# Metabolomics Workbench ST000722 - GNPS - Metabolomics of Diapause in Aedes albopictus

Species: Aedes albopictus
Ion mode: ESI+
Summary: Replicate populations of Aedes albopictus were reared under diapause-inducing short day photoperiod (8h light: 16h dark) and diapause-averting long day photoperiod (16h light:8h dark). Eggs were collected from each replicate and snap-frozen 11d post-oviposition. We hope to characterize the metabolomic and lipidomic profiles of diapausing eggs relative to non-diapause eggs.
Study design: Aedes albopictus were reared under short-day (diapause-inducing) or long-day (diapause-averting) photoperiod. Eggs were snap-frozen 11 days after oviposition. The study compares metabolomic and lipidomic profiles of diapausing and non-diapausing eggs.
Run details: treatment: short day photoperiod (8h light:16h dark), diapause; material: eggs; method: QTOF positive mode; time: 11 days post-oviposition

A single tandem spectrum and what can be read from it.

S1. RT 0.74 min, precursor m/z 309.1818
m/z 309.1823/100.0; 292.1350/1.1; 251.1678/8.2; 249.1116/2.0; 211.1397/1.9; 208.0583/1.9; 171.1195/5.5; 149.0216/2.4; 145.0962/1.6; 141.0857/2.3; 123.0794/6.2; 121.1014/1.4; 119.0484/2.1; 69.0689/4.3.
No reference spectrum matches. Formula: undetermined. Small ions: 145.0962 C6H13N2O2+, 121.1014 C9H13+, 69.0689 C5H9+.
